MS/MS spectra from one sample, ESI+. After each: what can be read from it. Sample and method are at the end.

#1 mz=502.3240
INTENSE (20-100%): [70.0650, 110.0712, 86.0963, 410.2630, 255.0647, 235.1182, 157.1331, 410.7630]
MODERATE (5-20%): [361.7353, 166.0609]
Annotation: C23H44N5O7+; most likely C23H43N5O7 as [M+H]+. No structure assigned. This scan alone may not settle the call. RT 252 s.
Peak assignments: 70.0650: C4H8N+; 86.0963: C5H12N+; 110.0712: C5H8N3+; 157.1331: C8H17N2O+; 166.0609: C7H8N3O2+; 255.0647: C15H11O4+; 410.2630: C21H36N3O5+ (C2H8N2O2 lost)

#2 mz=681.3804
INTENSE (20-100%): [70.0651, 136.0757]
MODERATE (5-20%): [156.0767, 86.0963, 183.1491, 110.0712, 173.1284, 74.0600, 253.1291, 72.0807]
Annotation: Tentative composition C32H53N6O10+. Another ion of the same compound would help confirm this. RT 254 s.
Peak assignments: 70.0651: C4H8N+; 72.0807: C4H10N+; 74.0600: C3H8NO+; 86.0963: C5H12N+; 110.0712: C5H8N3+; 136.0757: C8H10NO+; 156.0767: C6H10N3O2+; 173.1284: C8H17N2O2+; 183.1491: C10H19N2O+; 253.1291: C11H17N4O3+

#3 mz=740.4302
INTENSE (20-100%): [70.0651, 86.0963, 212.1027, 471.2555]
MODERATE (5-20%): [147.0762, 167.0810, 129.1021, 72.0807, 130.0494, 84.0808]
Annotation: Small ions: 147.0762 C5H11N2O3+, 130.0494 C5H8NO3+, 129.1021 C6H13N2O+, 86.0963 C5H12N+, 84.0808 C5H10N+, 72.0807 C4H10N+, 70.0651 C4H8N+. Often a marker: 86.0963 (leucine or isoleucine immonium), 70.0651 (proline immonium); isomers are possible. RT 254 s.

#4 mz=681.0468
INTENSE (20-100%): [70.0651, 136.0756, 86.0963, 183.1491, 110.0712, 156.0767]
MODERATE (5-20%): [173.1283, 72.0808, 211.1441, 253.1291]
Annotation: Small ions: 173.1283 C8H17N2O2+, 156.0767 C6H10N3O2+, 136.0756 C8H10NO+, 110.0712 C5H8N3+, 86.0963 C5H12N+, 72.0808 C4H10N+, 70.0651 C4H8N+. Often a marker: 136.0756 (tyrosine immonium), 110.0712 (histidine immonium), 86.0963 (leucine or isoleucine immonium); isomers are possible. RT 254 s.

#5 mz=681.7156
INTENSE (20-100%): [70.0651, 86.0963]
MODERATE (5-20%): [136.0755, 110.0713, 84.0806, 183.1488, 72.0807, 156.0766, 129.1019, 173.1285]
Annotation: Small ions: 173.1285 C8H17N2O2+, 156.0766 C6H10N3O2+, 136.0755 C8H10NO+, 129.1019 C6H13N2O+, 110.0713 C5H8N3+, 86.0963 C5H12N+, 84.0806 C5H10N+, 72.0807 C4H10N+, 70.0651 C4H8N+. Often a marker: 136.0755 (tyrosine immonium), 110.0713 (histidine immonium), 86.0963 (leucine or isoleucine immonium); isomers are possible. RT 254 s.

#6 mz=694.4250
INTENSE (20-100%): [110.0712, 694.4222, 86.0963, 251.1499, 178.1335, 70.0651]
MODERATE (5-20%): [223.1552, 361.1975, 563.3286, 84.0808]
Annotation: C32H56N9O8+; most likely C32H55N9O8 as [M+H]+. No structure assigned. RT 256 s.
Peak assignments: 70.0651: C4H8N+; 84.0808: C5H10N+; 86.0963: C5H12N+; 110.0712: C5H8N3+; 178.1335: C10H16N3+; 223.1552: C11H19N4O+; 251.1499: C12H19N4O2+; 563.3286: C26H43N8O6+ (C6H13NO2 lost); 694.4222: C32H56N9O8+ precursor

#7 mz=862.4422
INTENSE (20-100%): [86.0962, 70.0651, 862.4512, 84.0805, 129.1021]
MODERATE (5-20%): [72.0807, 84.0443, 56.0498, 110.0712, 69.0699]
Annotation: Small ions: 129.1021 C6H13N2O+, 110.0712 C5H8N3+, 86.0962 C5H12N+, 84.0805 C5H10N+, 84.0443 C4H6NO+, 72.0807 C4H10N+, 70.0651 C4H8N+, 69.0699 C5H9+, 56.0498 C3H6N+. Often a marker: 86.0962 (leucine or isoleucine immonium), 84.0805 (lysine or pipecolate immonium), 70.0651 (proline immonium); isomers are possible. RT 257 s.

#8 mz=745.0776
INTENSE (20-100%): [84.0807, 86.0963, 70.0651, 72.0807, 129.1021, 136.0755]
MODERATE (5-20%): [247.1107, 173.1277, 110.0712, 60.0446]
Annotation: Small ions: 136.0755 C8H10NO+, 129.1021 C6H13N2O+, 110.0712 C5H8N3+, 86.0963 C5H12N+, 84.0807 C5H10N+, 72.0807 C4H10N+, 70.0651 C4H8N+, 60.0446 C2H6NO+. Often a marker: 136.0755 (tyrosine immonium), 86.0963 (leucine or isoleucine immonium), 84.0807 (lysine or pipecolate immonium); isomers are possible. RT 257 s.

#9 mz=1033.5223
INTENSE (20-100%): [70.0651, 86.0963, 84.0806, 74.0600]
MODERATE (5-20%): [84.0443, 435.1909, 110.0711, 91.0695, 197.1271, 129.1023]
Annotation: Tentative composition C47H73N10O16+. This scan alone may not settle the call. RT 258 s.
Peak assignments: 70.0651: C4H8N+; 74.0600: C3H8NO+; 84.0443: C4H6NO+; 84.0806: C5H10N+; 86.0963: C5H12N+; 110.0711: C5H8N3+; 129.1023: C6H13N2O+; 197.1271: C8H15N5O+•

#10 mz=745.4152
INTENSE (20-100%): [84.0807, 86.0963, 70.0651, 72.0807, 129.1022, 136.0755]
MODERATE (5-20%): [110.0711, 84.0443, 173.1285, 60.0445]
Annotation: Small ions: 173.1285 C8H17N2O2+, 136.0755 C8H10NO+, 129.1022 C6H13N2O+, 110.0711 C5H8N3+, 86.0963 C5H12N+, 84.0807 C5H10N+, 84.0443 C4H6NO+, 72.0807 C4H10N+, 70.0651 C4H8N+, 60.0445 C2H6NO+. Often a marker: 136.0755 (tyrosine immonium), 110.0711 (histidine immonium), 86.0963 (leucine or isoleucine immonium); isomers are possible. RT 258 s.

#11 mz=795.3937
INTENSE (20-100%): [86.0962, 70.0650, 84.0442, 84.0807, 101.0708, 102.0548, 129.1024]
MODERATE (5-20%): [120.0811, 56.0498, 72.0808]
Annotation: Small ions: 129.1024 C6H13N2O+, 120.0811 C8H10N+, 102.0548 C4H8NO2+, 101.0708 C4H9N2O+, 86.0962 C5H12N+, 84.0807 C5H10N+, 84.0442 C4H6NO+, 72.0808 C4H10N+, 70.0650 C4H8N+, 56.0498 C3H6N+. Often a marker: 120.0811 (phenylalanine immonium), 86.0962 (leucine or isoleucine immonium), 84.0807 (lysine or pipecolate immonium); isomers are possible. RT 258 s.

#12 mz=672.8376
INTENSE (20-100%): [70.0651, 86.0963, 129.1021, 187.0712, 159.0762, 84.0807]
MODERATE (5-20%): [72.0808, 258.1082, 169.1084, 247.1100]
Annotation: Small ions: 159.0762 C6H11N2O3+, 129.1021 C6H13N2O+, 86.0963 C5H12N+, 84.0807 C5H10N+, 72.0808 C4H10N+, 70.0651 C4H8N+. Often a marker: 86.0963 (leucine or isoleucine immonium), 84.0807 (lysine or pipecolate immonium), 70.0651 (proline immonium); isomers are possible. RT 260 s.

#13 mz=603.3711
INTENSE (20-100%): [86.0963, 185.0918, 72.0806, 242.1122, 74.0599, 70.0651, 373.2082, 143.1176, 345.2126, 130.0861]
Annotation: Tentative composition C27H51N6O9+. RT 263 s.
Peak assignments: 70.0651: C4H8N+; 72.0806: C4H10N+; 74.0599: C3H8NO+; 86.0963: C5H12N+; 130.0861: C6H12NO2+; 143.1176: C7H15N2O+; 185.0918: C8H13N2O3+; 345.2126: C15H29N4O5+; 373.2082: C16H29N4O6+

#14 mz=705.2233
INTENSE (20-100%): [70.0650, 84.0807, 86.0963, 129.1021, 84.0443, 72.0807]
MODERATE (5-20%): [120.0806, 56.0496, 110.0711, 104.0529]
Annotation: Small ions: 129.1021 C6H13N2O+, 120.0806 C8H10N+, 110.0711 C5H8N3+, 86.0963 C5H12N+, 84.0807 C5H10N+, 84.0443 C4H6NO+, 72.0807 C4H10N+, 70.0650 C4H8N+, 56.0496 C3H6N+. Often a marker: 120.0806 (phenylalanine immonium), 86.0963 (leucine or isoleucine immonium), 84.0807 (lysine or pipecolate immonium); isomers are possible. RT 267 s.

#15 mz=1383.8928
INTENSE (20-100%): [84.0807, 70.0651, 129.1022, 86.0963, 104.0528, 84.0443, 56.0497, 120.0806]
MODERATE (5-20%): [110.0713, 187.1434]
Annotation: Small ions: 129.1022 C6H13N2O+, 120.0806 C8H10N+, 110.0713 C5H8N3+, 86.0963 C5H12N+, 84.0807 C5H10N+, 84.0443 C4H6NO+, 70.0651 C4H8N+, 56.0497 C3H6N+. Often a marker: 120.0806 (phenylalanine immonium), 110.0713 (histidine immonium), 86.0963 (leucine or isoleucine immonium); isomers are possible. RT 268 s.

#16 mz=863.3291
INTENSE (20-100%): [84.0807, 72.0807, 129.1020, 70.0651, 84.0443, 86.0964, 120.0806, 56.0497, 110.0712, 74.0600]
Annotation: Small ions: 129.1020 C6H13N2O+, 120.0806 C8H10N+, 110.0712 C5H8N3+, 86.0964 C5H12N+, 84.0807 C5H10N+, 84.0443 C4H6NO+, 74.0600 C3H8NO+, 72.0807 C4H10N+, 70.0651 C4H8N+, 56.0497 C3H6N+. Often a marker: 120.0806 (phenylalanine immonium), 110.0712 (histidine immonium), 86.0964 (leucine or isoleucine immonium); isomers are possible. RT 268 s.

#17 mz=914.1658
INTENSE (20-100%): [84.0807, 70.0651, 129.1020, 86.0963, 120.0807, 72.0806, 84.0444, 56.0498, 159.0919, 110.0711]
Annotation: Small ions: 159.0919 C10H11N2+, 129.1020 C6H13N2O+, 120.0807 C8H10N+, 110.0711 C5H8N3+, 86.0963 C5H12N+, 84.0807 C5H10N+, 84.0444 C4H6NO+, 72.0806 C4H10N+, 70.0651 C4H8N+, 56.0498 C3H6N+. Often a marker: 159.0919 (tryptophan immonium), 120.0807 (phenylalanine immonium), 110.0711 (histidine immonium); isomers are possible. RT 268 s.

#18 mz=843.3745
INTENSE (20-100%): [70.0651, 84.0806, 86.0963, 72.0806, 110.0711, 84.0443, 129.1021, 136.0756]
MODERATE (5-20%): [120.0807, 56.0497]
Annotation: Small ions: 136.0756 C8H10NO+, 129.1021 C6H13N2O+, 120.0807 C8H10N+, 110.0711 C5H8N3+, 86.0963 C5H12N+, 84.0806 C5H10N+, 84.0443 C4H6NO+, 72.0806 C4H10N+, 70.0651 C4H8N+, 56.0497 C3H6N+. Often a marker: 136.0756 (tyrosine immonium), 120.0807 (phenylalanine immonium), 110.0711 (histidine immonium); isomers are possible. RT 269 s.

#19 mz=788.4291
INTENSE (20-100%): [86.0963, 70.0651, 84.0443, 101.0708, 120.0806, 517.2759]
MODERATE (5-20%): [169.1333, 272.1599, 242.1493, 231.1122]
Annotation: C37H58N9O10+; most likely C37H57N9O10 as [M+H]+. No structure assigned. Likely class: Polypeptides. RT 270 s.
Peak assignments: 70.0651: C4H8N+; 84.0443: C4H6NO+; 86.0963: C5H12N+; 101.0708: C4H9N2O+; 120.0806: C8H10N+; 169.1333: C9H17N2O+; 231.1122: C13H15N2O2+; 242.1493: C11H20N3O3+; 272.1599: C12H22N3O4+

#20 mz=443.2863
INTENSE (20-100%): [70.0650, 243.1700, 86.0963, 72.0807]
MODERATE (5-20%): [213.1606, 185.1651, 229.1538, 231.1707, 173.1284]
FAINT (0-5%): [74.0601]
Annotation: C21H39N4O6+; most likely C21H38N4O6 as [M+H]+. No structure assigned. Likely class: Polypeptides. RT 270 s.
Peak assignments: 70.0650: C4H8N+; 72.0807: C4H10N+; 74.0601: C3H8NO+; 86.0963: C5H12N+; 173.1284: C8H17N2O2+; 185.1651: C10H21N2O+; 229.1538: C11H21N2O3+; 231.1707: C11H23N2O3+; 243.1700: C12H23N2O3+

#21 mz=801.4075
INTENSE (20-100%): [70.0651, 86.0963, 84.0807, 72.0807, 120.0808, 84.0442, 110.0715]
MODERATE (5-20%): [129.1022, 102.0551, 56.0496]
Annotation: Small ions: 129.1022 C6H13N2O+, 120.0808 C8H10N+, 102.0551 C4H8NO2+, 86.0963 C5H12N+, 84.0807 C5H10N+, 84.0442 C4H6NO+, 72.0807 C4H10N+, 70.0651 C4H8N+, 56.0496 C3H6N+. Often a marker: 120.0808 (phenylalanine immonium), 86.0963 (leucine or isoleucine immonium), 84.0807 (lysine or pipecolate immonium); isomers are possible. RT 277 s.

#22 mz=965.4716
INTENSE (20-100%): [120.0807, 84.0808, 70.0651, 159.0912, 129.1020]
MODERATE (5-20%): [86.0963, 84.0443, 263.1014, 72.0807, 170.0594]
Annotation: Tentative composition C46H65N10O13+. RT 277 s.
Peak assignments: 70.0651: C4H8N+; 72.0807: C4H10N+; 84.0443: C4H6NO+; 84.0808: C5H10N+; 86.0963: C5H12N+; 120.0807: C8H10N+; 129.1020: C6H13N2O+; 159.0912: C10H11N2+; 170.0594: C11H8NO+; 263.1014: C13H15N2O4+

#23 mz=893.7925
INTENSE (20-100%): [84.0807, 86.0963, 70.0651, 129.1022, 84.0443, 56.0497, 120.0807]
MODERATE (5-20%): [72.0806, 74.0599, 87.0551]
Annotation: Small ions: 129.1022 C6H13N2O+, 120.0807 C8H10N+, 87.0551 C3H7N2O+, 86.0963 C5H12N+, 84.0807 C5H10N+, 84.0443 C4H6NO+, 74.0599 C3H8NO+, 72.0806 C4H10N+, 70.0651 C4H8N+, 56.0497 C3H6N+. Often a marker: 120.0807 (phenylalanine immonium), 86.0963 (leucine or isoleucine immonium), 84.0807 (lysine or pipecolate immonium); isomers are possible. RT 279 s.

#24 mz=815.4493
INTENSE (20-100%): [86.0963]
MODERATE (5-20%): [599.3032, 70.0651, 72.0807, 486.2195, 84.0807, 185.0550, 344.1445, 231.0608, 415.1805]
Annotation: Small ions: 86.0963 C5H12N+, 84.0807 C5H10N+, 72.0807 C4H10N+, 70.0651 C4H8N+. Often a marker: 86.0963 (leucine or isoleucine immonium), 70.0651 (proline immonium); isomers are possible. RT 279 s.

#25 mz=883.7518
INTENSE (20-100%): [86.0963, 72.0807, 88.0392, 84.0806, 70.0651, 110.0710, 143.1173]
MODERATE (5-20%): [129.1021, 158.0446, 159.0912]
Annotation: Small ions: 159.0912 C10H11N2+, 129.1021 C6H13N2O+, 110.0710 C5H8N3+, 88.0392 C3H6NO2+, 86.0963 C5H12N+, 84.0806 C5H10N+, 72.0807 C4H10N+, 70.0651 C4H8N+. Often a marker: 159.0912 (tryptophan immonium), 110.0710 (histidine immonium), 86.0963 (leucine or isoleucine immonium); isomers are possible. RT 281 s.

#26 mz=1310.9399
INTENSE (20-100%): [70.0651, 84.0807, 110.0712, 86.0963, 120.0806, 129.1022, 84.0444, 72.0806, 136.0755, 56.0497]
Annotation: Small ions: 136.0755 C8H10NO+, 129.1022 C6H13N2O+, 120.0806 C8H10N+, 110.0712 C5H8N3+, 86.0963 C5H12N+, 84.0807 C5H10N+, 84.0444 C4H6NO+, 72.0806 C4H10N+, 70.0651 C4H8N+, 56.0497 C3H6N+. Often a marker: 136.0755 (tyrosine immonium), 120.0806 (phenylalanine immonium), 110.0712 (histidine immonium); isomers are possible. RT 282 s.

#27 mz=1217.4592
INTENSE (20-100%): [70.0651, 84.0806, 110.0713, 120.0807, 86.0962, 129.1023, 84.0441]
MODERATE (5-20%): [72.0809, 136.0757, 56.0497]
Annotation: Small ions: 136.0757 C8H10NO+, 129.1023 C6H13N2O+, 120.0807 C8H10N+, 110.0713 C5H8N3+, 86.0962 C5H12N+, 84.0806 C5H10N+, 84.0441 C4H6NO+, 72.0809 C4H10N+, 70.0651 C4H8N+, 56.0497 C3H6N+. Often a marker: 136.0757 (tyrosine immonium), 120.0807 (phenylalanine immonium), 110.0713 (histidine immonium); isomers are possible. RT 283 s.

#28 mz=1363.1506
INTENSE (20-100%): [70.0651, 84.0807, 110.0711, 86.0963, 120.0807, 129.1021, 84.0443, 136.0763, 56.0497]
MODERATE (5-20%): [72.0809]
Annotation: Small ions: 129.1021 C6H13N2O+, 120.0807 C8H10N+, 110.0711 C5H8N3+, 86.0963 C5H12N+, 84.0807 C5H10N+, 84.0443 C4H6NO+, 72.0809 C4H10N+, 70.0651 C4H8N+, 56.0497 C3H6N+. Often a marker: 120.0807 (phenylalanine immonium), 110.0711 (histidine immonium), 86.0963 (leucine or isoleucine immonium); isomers are possible. RT 283 s.

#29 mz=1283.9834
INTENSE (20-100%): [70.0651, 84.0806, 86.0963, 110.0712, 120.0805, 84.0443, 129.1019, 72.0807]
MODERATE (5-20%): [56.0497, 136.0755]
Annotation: Small ions: 136.0755 C8H10NO+, 129.1019 C6H13N2O+, 120.0805 C8H10N+, 110.0712 C5H8N3+, 86.0963 C5H12N+, 84.0806 C5H10N+, 84.0443 C4H6NO+, 72.0807 C4H10N+, 70.0651 C4H8N+, 56.0497 C3H6N+. Often a marker: 120.0805 (phenylalanine immonium), 110.0712 (histidine immonium), 86.0963 (leucine or isoleucine immonium); isomers are possible. RT 283 s.

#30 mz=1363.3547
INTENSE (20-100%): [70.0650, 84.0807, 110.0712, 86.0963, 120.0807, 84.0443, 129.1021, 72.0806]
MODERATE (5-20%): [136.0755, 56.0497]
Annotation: Small ions: 136.0755 C8H10NO+, 129.1021 C6H13N2O+, 120.0807 C8H10N+, 110.0712 C5H8N3+, 86.0963 C5H12N+, 84.0807 C5H10N+, 84.0443 C4H6NO+, 72.0806 C4H10N+, 70.0650 C4H8N+, 56.0497 C3H6N+. Often a marker: 136.0755 (tyrosine immonium), 120.0807 (phenylalanine immonium), 110.0712 (histidine immonium); isomers are possible. RT 284 s.

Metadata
Species: Mus musculus
MS platform: Q Exactive
Run details: extract: 70% methanol; material: jejunum; genotype: Baat knockout
Project: BAAT knockout mouse metabolome
